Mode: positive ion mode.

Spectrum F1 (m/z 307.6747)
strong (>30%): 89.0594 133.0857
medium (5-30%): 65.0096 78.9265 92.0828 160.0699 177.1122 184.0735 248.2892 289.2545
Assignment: By mass alone: 89.0594 C4H9O2+. Possible markers: 89.0594 (polyethylene glycol unit). Eluted at 10.1 min.

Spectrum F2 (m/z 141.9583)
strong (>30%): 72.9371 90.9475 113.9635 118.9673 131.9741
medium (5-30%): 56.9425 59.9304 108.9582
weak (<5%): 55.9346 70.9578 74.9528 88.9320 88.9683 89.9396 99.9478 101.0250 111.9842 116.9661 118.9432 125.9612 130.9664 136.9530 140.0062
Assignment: Likely inorganic or metal-containing ion. Estimated probability 0.80. Eluted at 10.1 min.

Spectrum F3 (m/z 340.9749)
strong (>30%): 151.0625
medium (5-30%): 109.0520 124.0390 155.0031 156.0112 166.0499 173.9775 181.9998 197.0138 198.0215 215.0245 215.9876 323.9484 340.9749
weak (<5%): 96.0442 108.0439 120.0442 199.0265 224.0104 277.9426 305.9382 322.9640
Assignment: Candidate ion formulas, none certain: C10H11Cl2N2O5S+ (100% of fragment height). By mass alone: 124.0390 C6H6NO2+. Eluted at 10.1 min.

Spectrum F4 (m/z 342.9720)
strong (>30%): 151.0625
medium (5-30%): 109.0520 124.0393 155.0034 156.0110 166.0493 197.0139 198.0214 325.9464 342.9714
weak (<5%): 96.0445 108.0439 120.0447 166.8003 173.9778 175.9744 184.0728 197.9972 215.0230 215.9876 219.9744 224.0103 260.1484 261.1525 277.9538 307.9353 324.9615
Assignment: Candidate ion formulas, none certain: C12H9BrFN2O4+ (68% of fragment height). By mass alone: 124.0393 C6H6NO2+. Eluted at 10.1 min.

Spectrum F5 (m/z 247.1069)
strong (>30%): 91.0541 [C7H7+] 129.0657 [C5H9N2O2+] 136.0756 [C8H10NO+]
medium (5-30%): 54.0473 84.0443 [C4H6NO+] 104.0263 [C7H4O+•] 224.0010 224.0215
Assignment: Tentatively Antineoplaston A10, O=C1CCC(NC(=O)Cc2ccccc2)C(=O)N1 (C13H14N2O3, [M+H]+). Likely class: Carboxylic acids and derivatives. Estimated probability 0.67. Eluted at 10.2 min.
Possible structures (probability): 67% Antineoplaston A10, O=C1CCC(NC(=O)Cc2ccccc2)C(=O)N1 as [M+H]+; 11% Phenylacetylglutamine, NC(=O)CCC(NC(=O)Cc1ccccc1)C(=O)O as [M+H-H2O]+; 4% O=C1CCC(NC(=O)C2=CC=CCC=C2)C(=O)N1 as [M+H]+; 18% none of these

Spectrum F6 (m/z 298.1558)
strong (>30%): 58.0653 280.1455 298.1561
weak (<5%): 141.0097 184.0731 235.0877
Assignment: Candidate ion formulas, none certain: C16H25ClNO2+ (73% of fragment height); C15H25NO3P+ (73% of fragment height). Neutral losses: H2O to 280.1455. By mass alone: 58.0653 C3H8N+. Eluted at 10.4 min.

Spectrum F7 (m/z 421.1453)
strong (>30%): 403.1350 [C19H24NaO8+ (H2O lost)] 421.1449 [C19H26NaO9+ precursor]
medium (5-30%): 119.0101 [C5H4NaO2+] 245.1141 [C13H18NaO3+]
weak (<5%): 122.9413 361.1240 375.1363
Assignment: Ion formula probably C19H26NaO9+. A better scan would help confirm this. Estimated probability 0.82. Eluted at 10.4 min.

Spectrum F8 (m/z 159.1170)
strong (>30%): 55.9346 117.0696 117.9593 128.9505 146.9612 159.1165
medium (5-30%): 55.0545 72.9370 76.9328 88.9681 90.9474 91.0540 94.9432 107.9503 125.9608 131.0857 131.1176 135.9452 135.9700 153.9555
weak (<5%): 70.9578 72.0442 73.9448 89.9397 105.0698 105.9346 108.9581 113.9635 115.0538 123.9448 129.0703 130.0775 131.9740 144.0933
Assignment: Ion formula C12H15+; adduct and structure open. A better scan would help confirm this. Some main peaks are unassigned, so the spectrum may be mixed. Eluted at 10.4 min.

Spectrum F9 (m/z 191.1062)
strong (>30%): 117.0697 [C9H9+ (C3H6O2 lost)] 145.1009 [C11H13+ (CH2O2 lost)] 191.1060 [C12H15O2+ precursor]
medium (5-30%): 90.9764 163.0752 [C10H11O2+ (C2H4 lost)] 167.9770
weak (<5%): 88.8881 105.9631 107.0490 [C7H7O+ (C5H8O lost)] 119.0851 [C9H11+ (C3H4O2 lost)] 121.0414 139.9816 147.0808 150.0494 163.0336 172.7997 176.9353 188.7806
Assignment: C12H15O2+; most likely C12H14O2 as [M+H]+. No structure assigned. Estimated probability 0.77. Eluted at 10.5 min.

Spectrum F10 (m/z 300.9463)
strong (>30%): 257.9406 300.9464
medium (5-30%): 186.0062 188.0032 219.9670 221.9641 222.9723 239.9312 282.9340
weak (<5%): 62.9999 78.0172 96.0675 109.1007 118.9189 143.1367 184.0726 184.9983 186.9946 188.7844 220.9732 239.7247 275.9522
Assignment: Likely inorganic or metal-containing ion. Estimated probability 0.80. Eluted at 10.5 min.

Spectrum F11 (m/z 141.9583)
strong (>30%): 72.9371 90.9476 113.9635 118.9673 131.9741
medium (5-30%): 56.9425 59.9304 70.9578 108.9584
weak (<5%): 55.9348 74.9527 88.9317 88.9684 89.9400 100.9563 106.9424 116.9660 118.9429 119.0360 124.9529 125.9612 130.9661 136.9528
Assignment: Likely inorganic or metal-containing ion. Estimated probability 0.80. Eluted at 10.6 min.

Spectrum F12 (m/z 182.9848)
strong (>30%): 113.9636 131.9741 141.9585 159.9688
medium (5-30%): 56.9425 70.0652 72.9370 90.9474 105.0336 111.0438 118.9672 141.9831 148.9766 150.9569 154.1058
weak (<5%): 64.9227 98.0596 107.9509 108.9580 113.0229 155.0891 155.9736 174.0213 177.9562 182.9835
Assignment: Likely inorganic or metal-containing ion. Estimated probability 0.80. Eluted at 10.6 min.

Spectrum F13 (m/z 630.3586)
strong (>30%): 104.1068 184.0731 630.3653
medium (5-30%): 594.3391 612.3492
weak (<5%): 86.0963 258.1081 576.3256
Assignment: Neutral losses: H2O to 612.3492, 2 H2O to 594.3391. By mass alone: 104.1068 C5H14NO+. Possible markers: 104.1068 (choline). Eluted at 10.7 min.

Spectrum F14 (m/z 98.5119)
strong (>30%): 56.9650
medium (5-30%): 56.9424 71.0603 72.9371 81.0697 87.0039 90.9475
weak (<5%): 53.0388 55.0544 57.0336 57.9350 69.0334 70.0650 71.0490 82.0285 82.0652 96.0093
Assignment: Unknown. Eluted at 10.8 min.

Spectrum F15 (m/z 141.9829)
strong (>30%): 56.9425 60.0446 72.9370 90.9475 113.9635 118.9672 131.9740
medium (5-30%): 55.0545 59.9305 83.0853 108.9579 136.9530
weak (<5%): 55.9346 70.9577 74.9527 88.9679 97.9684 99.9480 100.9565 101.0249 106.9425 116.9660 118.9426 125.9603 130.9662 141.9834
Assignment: Likely inorganic or metal-containing ion. Estimated probability 0.80. Eluted at 10.9 min.

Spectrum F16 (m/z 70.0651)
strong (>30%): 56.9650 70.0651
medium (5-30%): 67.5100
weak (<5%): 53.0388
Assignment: Ion formula C4H8N+; adduct and structure open. Another ion of the same compound would help confirm this. Eluted at 11.0 min.

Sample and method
Species: Homo sapiens
Preparation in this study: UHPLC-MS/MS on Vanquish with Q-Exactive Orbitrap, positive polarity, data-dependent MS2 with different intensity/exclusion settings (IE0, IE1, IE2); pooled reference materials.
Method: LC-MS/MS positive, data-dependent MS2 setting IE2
Material: plasma
Dataset: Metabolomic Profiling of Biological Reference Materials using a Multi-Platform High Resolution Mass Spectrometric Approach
Tags: Metabolomics, Biofluid
